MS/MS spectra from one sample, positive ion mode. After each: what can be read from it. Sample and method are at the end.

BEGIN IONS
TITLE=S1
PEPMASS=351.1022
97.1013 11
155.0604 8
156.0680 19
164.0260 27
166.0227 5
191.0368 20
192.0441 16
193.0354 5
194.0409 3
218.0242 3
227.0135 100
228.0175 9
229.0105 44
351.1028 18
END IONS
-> Best ion formula, uncertain: C18H21Cl2N2O+. (p = 0.62). RT 12.1 min.
Assigned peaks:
- 97.1013 = C7H13+
- 155.0604 = C10H7N2+
- 156.0680 = C10H8N2+•
- 164.0260 = C9H7ClN+
- 191.0368 = C10H8ClN2+
- 227.0135 = C10H9Cl2N2+
- 351.1028 = precursor

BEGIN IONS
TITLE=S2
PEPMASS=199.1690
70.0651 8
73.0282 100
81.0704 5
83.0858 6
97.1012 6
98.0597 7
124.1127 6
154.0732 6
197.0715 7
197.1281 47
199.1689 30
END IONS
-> Probably FA 12:1, C12H22O2, as [M+H]+. (p = 0.85). RT 12.3 min.
Assigned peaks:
- 73.0282 = C3H5O2+
- 81.0704 = C6H9+
- 83.0858 = C6H11+
- 97.1012 = C7H13+
- 199.1689 = precursor

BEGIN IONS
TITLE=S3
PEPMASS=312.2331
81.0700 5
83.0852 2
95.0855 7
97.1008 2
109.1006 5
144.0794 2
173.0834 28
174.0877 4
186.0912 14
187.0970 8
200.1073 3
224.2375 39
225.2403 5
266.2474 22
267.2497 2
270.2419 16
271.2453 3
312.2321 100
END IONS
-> Ion C21H30NO+, likely [M+H]+ of C21H29NO; structure open. RT 12.3 min.

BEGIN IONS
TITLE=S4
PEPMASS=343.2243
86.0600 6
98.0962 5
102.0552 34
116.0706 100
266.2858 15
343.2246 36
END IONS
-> Ion formula C20H32NaO3+; adduct and structure open. This scan alone may not settle the call. Much of the strong signal is not assigned to this ion. RT 12.3 min.

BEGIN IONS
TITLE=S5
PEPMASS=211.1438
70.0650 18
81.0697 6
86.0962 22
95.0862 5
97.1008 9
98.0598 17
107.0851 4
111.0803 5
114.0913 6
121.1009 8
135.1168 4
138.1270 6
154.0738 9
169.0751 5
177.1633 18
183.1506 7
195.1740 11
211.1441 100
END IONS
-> [M+H]+ of C11H18N2O2; probably Cyclo(proline-leucine), CC(C)CC1NC(=O)C2CCCN2C1=O or a near isomer. Likely class: Carboxylic acids and derivatives. (p = 0.89). RT 12.4 min.
Candidates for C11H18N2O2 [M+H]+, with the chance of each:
- Cyclo(proline-leucine), CC(C)CC1NC(=O)C2CCCN2C1=O: 0.89
- other: 0.11
Assigned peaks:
- 70.0650 = C4H8N+
- 81.0697 = C6H9+
- 86.0962 = C5H12N+
- 95.0862 = C7H11+
- 97.1008 = C7H13+
- 98.0598 = C5H8NO+
- 107.0851 = C8H11+
- 111.0803 = C7H11O+
- 114.0913 = C6H12NO+ (loss of C5H7NO)
- 121.1009 = C9H13+ (loss of C2H6N2O2)
- 135.1168 = C10H15+ (loss of CH4N2O2)
- 138.1270 = C9H16N+ (loss of C2H3NO2)
- 154.0738 = C7H10N2O2+•
- 211.1441 = precursor

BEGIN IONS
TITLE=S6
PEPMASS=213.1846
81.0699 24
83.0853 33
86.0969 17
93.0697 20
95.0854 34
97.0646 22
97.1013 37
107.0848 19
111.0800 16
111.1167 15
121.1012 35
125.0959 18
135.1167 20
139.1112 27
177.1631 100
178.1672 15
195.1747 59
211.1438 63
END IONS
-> Losses from the precursor: H2O to 195.1747, 2 H2O to 177.1631. By mass alone: 111.1167 C8H15+, 97.1013 C7H13+, 97.0646 C6H9O+, 95.0854 C7H11+, 83.0853 C6H11+, 81.0699 C6H9+. RT 12.4 min.

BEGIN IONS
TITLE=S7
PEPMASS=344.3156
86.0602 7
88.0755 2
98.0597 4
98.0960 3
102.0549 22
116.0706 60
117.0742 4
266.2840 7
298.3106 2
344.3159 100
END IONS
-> [M+H]+ of C20H41NO3; probably CCCCCCCCCCCCCCCCNC(C(=O)O)C(C)O or a near isomer. Likely class: Carboxylic acids and derivatives. (p = 0.84). RT 12.4 min.
Candidates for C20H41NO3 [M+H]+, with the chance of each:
- CCCCCCCCCCCCCCCCNC(C(=O)O)C(C)O: 0.84
- other: 0.16
Assigned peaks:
- 86.0602 = C4H8NO+
- 88.0755 = C4H10NO+
- 98.0597 = C5H8NO+
- 98.0960 = C6H12N+
- 102.0549 = C4H8NO2+
- 116.0706 = C5H10NO2+
- 266.2840 = C18H36N+ (loss of C2H6O3)
- 344.3159 = precursor

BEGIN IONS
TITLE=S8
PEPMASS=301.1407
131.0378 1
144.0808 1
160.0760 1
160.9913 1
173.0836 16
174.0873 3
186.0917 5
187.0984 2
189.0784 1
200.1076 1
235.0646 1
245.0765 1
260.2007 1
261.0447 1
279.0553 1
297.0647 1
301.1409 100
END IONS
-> By mass alone: 144.0808 C10H10N+. RT 12.5 min.

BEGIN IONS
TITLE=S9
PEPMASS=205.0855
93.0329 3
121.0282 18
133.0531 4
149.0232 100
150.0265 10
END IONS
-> [M+H-H2O]+ of C12H14O4, probably Monobutyl phthalate, CCCCOC(=O)c1ccccc1C(=O)O. Likely class: Benzene and substituted derivatives. (p = 0.76). RT 12.6 min.
Candidates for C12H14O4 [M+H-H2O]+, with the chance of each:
- Monobutyl phthalate, CCCCOC(=O)c1ccccc1C(=O)O: 0.76
- other: 0.24
Assigned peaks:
- 121.0282 = C7H5O2+ (piece *c1ccccc1C(=O)O)
- 149.0232 = C8H5O3+ (piece *C(=O)c1ccccc1C(=O)O)

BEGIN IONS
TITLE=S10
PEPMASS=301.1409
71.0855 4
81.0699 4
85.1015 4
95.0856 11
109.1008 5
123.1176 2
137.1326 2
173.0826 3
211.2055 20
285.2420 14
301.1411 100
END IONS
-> Best ion formula, uncertain: C16H22NaO4+. RT 13.1 min.

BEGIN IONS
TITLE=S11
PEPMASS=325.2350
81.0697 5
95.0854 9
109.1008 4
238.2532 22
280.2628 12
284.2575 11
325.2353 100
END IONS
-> Ion formula C17H34NaO4+; adduct and structure open. This ion alone may not settle the call. RT 13.1 min.

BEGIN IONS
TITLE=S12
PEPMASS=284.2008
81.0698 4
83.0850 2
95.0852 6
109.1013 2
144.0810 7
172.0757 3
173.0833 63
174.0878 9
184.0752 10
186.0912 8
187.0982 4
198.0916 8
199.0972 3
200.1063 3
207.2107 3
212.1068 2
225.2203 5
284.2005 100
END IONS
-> [M+H]+ of C19H25NO; best candidate, uncertain: 3-methyl-2-[(E)-non-2-enyl]-1H-quinolin-4-one, CCCCCCC=CCc1[nH]c2ccccc2c(=O)c1C. Likely class: Quinolines and derivatives. (p = 0.61). RT 13.2 min.
Candidates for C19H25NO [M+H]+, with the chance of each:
- 3-methyl-2-[(E)-non-2-enyl]-1H-quinolin-4-one, CCCCCCC=CCc1[nH]c2ccccc2c(=O)c1C: 0.61
- 2-methyl-3-[(Z)-non-2-enyl]-1H-quinolin-4-one, CCCCCCC=CCc1c(C)[nH]c2ccccc2c1=O: 0.06
- other: 0.33
Assigned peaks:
- 81.0698 = C6H9+
- 95.0852 = C7H11+
- 144.0810 = C10H10N+
- 172.0757 = C11H10NO+
- 173.0833 = C11H11NO+•
- 184.0752 = C12H10NO+
- 186.0912 = C12H12NO+ (loss of C7H14)
- 198.0916 = C13H12NO+ (loss of C6H14)
- 200.1063 = C13H14NO+ (loss of C6H12)
- 284.2005 = precursor

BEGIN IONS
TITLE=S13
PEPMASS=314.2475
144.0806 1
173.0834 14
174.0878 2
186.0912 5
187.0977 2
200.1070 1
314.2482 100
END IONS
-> [M+H]+ of C21H31NO; a weak lead is 3-methyl-2-undecyl-1H-quinolin-4-one, CCCCCCCCCCCc1[nH]c2ccccc2c(=O)c1C or something close to it. Likely class: Quinolines and derivatives. (p = 0.60). RT 13.2 min.
Candidates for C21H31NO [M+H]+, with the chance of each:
- 3-methyl-2-undecyl-1H-quinolin-4-one, CCCCCCCCCCCc1[nH]c2ccccc2c(=O)c1C: 0.60
- 1-methyl-2-undecylquinolin-4-one, CCCCCCCCCCCc1cc(=O)c2ccccc2n1C: 0.12
- other: 0.28
Assigned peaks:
- 144.0806 = C10H10N+
- 173.0834 = C11H11NO+•
- 186.0912 = C12H12NO+
- 200.1070 = C13H14NO+
- 314.2482 = precursor

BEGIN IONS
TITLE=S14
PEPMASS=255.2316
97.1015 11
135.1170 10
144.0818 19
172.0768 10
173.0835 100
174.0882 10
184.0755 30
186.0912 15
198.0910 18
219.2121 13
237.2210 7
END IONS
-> By mass alone: 97.1015 C7H13+. RT 13.4 min.

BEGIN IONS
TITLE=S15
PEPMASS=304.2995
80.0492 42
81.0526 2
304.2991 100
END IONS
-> Cetylpyridinium, CCCCCCCCCCCCCCCC[n+]1ccccc1 or a close isomer (C21H38N, [M]+). Likely class: Pyridines and derivatives. (p = 0.91). RT 13.5 min.
Candidates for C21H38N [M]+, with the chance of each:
- Cetylpyridinium, CCCCCCCCCCCCCCCC[n+]1ccccc1: 0.91
- other: 0.09
Assigned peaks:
- 80.0492 = C5H6N+
- 304.2991 = precursor

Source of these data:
Source: Burkholderia
Mass spectrometer: impact
Sample metadata: time: 48 h; medium: LB; extract: ethyl acetate
Project: Burkholderia trimethoprim LB
Accession: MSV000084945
